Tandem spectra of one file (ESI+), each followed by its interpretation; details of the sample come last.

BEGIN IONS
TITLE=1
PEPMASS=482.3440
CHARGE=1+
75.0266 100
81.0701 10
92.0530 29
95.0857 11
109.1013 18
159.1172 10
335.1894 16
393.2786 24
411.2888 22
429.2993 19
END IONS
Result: Ion formula probably C27H48NO6+. This scan alone may not settle the call. Much of the strong signal is not assigned to this ion. RT = 4.2 min

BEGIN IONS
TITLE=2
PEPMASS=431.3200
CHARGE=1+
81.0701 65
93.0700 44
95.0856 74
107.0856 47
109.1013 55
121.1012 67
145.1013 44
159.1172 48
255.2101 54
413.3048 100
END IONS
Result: By mass alone: 159.1172 C12H15+, 145.1013 C11H13+, 109.1013 C8H13+, 107.0856 C8H11+, 95.0856 C7H11+, 93.0700 C7H9+, 81.0701 C6H9+. No formula scored well. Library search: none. RT = 4.2 min

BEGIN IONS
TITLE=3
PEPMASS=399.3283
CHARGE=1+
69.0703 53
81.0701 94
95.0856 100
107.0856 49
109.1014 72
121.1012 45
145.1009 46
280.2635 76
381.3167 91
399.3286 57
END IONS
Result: The ion is C27H43O2+. Likely class: Steroids and steroid derivatives. This scan alone may not settle the call. RT = 4.2 min.
Annotated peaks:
69.0703 C5H9+
81.0701 C6H9+
95.0856 C7H11+
107.0856 C8H11+
109.1014 C8H13+
145.1009 C11H13+
381.3167 C27H41O+ (H2O lost)
399.3286 C27H43O2+ precursor
Structure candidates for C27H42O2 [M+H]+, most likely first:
0.14 C=C(CCCC(C)C)C1CCC2C3=CC(O)C4CC(=O)CCC4(C)C3CCC12C
0.04 9,10-seco-5,7,10(19),22-cholestatetraene-1,3-diol, C=C1C(=CC=C2CCCC3(C)C2CCC3C(C)C=CCC(C)C)CC(O)CC1O
0.82 something else

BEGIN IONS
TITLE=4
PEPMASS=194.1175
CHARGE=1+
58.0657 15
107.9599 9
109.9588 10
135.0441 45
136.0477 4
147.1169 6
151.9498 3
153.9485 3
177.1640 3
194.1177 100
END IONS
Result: C11H16NO2+; most likely C11H15NO2 as [M+H]+. No structure assigned. RT = 4.2 min.
Annotated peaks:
58.0657 C3H8N+ (C8H8O2 lost)
135.0441 C8H7O2+ (C3H9N lost)
194.1177 C11H16NO2+ precursor

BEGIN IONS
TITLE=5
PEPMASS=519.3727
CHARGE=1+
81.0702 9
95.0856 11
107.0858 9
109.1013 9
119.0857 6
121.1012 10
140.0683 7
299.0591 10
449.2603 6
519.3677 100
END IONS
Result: By mass alone: 119.0857 C9H11+, 109.1013 C8H13+, 107.0858 C8H11+, 95.0856 C7H11+, 81.0702 C6H9+. No formula scored well. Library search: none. RT = 4.4 min

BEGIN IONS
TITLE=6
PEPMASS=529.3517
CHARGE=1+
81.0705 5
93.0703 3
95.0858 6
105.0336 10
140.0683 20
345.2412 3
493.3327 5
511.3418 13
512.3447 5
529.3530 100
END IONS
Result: C30H50NaO6+; most likely C30H50O6 as [M+Na]+. No structure assigned. RT = 4.6 min.
Annotated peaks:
81.0705 C6H9+
93.0703 C7H9+
95.0858 C7H11+
105.0336 C7H5O+
511.3418 C30H48NaO5+ (H2O lost)
529.3530 C30H50NaO6+ precursor

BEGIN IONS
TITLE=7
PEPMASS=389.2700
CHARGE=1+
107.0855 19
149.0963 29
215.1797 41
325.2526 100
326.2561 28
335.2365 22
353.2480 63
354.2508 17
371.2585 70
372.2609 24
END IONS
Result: [M+H]+ of C24H36O4; a weak lead is 3,12-Diketocholanic acid, CC(CCC(=O)O)C1CCC2C3CCC4CC(=O)CCC4(C)C3CC(=O)C12C or something close to it. Likely class: Steroids and steroid derivatives. RT = 4.7 min.
Annotated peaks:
107.0855 C8H11+
149.0963 C10H13O+
215.1797 C16H23+ (C8H14O4 lost)
325.2526 C23H33O+ (CH2O2 + H2O lost)
335.2365 C24H31O+ (3 H2O lost)
353.2480 C24H33O2+ (2 H2O lost)
371.2585 C24H35O3+ (H2O lost)
Structure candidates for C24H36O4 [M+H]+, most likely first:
0.40 3,12-Diketocholanic acid, CC(CCC(=O)O)C1CCC2C3CCC4CC(=O)CCC4(C)C3CC(=O)C12C
0.04 7,12-Dioxo-5beta-cholan-24-oic acid, CC(CCC(=O)O)C1CCC2C3C(=O)CC4CCCCC4(C)C3CC(=O)C12C
0.56 something else

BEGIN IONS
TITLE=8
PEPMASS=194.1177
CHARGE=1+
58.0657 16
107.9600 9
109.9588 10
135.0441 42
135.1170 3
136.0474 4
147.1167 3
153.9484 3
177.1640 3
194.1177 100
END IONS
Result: C11H16NO2+; most likely C11H15NO2 as [M+H]+. No structure assigned. RT = 4.7 min.
Annotated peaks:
58.0657 C3H8N+ (C8H8O2 lost)
135.0441 C8H7O2+ (C3H9N lost)
135.1170 C10H15+ (CHNO2 lost)
194.1177 C11H16NO2+ precursor

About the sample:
Source: Rattus norvegicus
Instrument: Q Exactive
This injection: material: feces
Data set: ONR RatStudy
